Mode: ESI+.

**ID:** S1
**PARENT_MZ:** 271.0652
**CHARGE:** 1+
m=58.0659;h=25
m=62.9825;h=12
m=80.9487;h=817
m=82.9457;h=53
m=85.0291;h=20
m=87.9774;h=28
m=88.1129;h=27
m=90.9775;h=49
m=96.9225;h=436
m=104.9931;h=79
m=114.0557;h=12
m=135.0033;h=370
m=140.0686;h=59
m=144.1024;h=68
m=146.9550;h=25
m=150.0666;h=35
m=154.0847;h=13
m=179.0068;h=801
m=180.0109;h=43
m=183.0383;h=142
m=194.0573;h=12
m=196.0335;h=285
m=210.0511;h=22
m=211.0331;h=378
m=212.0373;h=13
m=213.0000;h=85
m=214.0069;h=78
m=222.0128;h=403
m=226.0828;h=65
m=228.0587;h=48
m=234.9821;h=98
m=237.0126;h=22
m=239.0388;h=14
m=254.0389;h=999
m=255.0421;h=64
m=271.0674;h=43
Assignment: Neutral losses: NH3 to 254.0389, C2H5NO2 to 196.0335. Formula: undetermined. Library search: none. Eluted at 100 s.

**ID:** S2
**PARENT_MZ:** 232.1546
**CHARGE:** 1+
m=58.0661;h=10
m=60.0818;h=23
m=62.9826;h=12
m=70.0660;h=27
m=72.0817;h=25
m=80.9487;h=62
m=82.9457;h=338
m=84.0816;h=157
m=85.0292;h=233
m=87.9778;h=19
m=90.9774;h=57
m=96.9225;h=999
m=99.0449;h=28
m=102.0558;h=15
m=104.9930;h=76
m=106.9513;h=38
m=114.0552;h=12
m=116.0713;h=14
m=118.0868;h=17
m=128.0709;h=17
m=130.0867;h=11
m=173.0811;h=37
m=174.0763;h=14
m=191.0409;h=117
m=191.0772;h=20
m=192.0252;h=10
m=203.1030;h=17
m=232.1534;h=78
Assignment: Composition C11H22NO4+; not identified further. Some main peaks are unassigned, so the spectrum may be mixed. Eluted at 101 s.

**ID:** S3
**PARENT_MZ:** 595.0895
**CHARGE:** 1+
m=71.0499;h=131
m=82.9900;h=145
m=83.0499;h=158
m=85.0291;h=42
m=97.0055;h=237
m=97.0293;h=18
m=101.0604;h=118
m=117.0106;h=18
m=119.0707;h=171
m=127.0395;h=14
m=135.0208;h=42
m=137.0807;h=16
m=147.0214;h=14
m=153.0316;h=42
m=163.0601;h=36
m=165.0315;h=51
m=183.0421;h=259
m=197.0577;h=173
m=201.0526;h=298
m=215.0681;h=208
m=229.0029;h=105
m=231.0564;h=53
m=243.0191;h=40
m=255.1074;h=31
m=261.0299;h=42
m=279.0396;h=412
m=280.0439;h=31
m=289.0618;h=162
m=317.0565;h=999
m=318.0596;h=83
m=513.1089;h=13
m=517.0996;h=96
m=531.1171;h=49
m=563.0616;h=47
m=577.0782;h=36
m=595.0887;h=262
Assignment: By mass alone: 119.0707 C5H11O3+. Candidate ion formulas, none certain: C19H24N4O16P+, score 0.09; C17H29N2O17P2+, score 0.09. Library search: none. Eluted at 93 s.

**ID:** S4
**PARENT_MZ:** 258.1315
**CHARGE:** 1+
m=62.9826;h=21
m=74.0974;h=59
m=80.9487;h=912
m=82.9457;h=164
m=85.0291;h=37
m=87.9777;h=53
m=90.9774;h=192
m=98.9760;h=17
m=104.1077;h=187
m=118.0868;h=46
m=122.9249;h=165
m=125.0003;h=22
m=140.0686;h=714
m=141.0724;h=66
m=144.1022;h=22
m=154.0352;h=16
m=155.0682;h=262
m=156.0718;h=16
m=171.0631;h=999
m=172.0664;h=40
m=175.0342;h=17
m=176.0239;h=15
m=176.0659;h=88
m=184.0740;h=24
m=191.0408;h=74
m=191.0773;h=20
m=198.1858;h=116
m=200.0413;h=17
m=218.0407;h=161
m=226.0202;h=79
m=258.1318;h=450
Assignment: Ion formula probably C10H21NNaO5+. Another ion of the same compound would help confirm this. Eluted at 103 s.
Peak formulas, by exact mass: 258.1318 precursor; 171.0631 C6H12NaO4+ loss of C4H9NO; 155.0682 C6H12NaO3+ loss of C4H9NO2; 140.0686 C5H11NNaO2+ loss of C5H10O3; 118.0868 C5H12NO2+ loss of C5H9NaO3; 104.1077 C5H14NO+ loss of C5H7NaO4; 74.0974 C4H12N+ loss of C6H9NaO5

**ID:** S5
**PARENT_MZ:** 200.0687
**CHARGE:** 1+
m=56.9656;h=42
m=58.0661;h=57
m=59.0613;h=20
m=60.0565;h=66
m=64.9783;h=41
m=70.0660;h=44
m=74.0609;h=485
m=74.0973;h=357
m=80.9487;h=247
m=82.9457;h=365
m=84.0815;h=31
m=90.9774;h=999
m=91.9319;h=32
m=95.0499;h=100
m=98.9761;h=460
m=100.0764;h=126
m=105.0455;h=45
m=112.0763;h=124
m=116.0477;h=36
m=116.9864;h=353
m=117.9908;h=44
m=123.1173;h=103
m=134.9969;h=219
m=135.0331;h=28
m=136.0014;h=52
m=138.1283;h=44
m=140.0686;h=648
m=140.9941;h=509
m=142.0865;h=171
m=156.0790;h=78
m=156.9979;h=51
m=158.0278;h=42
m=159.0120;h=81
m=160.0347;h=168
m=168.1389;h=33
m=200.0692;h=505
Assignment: By mass alone: 74.0973 C4H12N+, 74.0609 C3H8NO+, 58.0661 C3H8N+. Formula: undetermined. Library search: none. Eluted at 102 s.

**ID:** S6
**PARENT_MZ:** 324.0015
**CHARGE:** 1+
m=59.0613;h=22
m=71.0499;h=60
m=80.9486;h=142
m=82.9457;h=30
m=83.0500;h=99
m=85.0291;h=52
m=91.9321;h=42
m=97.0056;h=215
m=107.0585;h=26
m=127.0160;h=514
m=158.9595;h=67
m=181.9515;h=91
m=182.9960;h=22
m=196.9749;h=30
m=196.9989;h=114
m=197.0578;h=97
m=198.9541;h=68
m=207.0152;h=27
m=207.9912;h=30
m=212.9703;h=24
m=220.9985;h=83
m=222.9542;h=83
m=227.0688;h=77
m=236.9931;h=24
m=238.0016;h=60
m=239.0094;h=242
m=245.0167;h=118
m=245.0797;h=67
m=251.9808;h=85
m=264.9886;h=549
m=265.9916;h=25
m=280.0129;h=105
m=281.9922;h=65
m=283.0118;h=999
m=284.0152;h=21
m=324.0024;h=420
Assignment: Neutral losses: CO2 to 280.0129. By mass alone: 85.0291 C4H5O2+. Formula: undetermined. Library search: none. Eluted at 97 s.

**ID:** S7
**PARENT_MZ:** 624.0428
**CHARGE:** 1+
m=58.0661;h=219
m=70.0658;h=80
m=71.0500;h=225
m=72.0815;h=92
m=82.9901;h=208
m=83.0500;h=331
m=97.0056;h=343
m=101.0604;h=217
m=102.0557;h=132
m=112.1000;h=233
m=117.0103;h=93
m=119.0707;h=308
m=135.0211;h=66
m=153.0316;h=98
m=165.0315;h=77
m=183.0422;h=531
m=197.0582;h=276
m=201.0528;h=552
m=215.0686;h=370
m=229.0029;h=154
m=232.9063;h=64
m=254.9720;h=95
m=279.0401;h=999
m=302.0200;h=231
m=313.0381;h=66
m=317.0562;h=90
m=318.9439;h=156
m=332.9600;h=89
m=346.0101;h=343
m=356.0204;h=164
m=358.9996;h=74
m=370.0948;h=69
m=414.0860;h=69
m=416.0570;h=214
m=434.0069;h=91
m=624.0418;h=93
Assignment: By mass alone: 119.0707 C5H11O3+, 102.0557 C4H8NO2+, 72.0815 C4H10N+, 70.0658 C4H8N+, 58.0661 C3H8N+. Formula: undetermined. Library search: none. Eluted at 93 s.

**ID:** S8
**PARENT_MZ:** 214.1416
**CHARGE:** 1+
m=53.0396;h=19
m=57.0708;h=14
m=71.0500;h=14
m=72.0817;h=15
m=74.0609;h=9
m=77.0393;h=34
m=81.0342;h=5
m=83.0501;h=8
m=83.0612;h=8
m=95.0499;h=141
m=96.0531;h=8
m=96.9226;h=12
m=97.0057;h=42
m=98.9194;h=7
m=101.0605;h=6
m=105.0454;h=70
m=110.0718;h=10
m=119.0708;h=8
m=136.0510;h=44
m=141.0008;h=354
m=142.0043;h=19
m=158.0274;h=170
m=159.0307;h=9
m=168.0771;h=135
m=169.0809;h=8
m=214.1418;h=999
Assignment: Composition C9H21NNaO3+; not identified further. Another ion of the same compound would help confirm this. Eluted at 101 s.

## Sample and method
Species: Homo sapiens
Mass spectrometer: Q-Exactive
Preparation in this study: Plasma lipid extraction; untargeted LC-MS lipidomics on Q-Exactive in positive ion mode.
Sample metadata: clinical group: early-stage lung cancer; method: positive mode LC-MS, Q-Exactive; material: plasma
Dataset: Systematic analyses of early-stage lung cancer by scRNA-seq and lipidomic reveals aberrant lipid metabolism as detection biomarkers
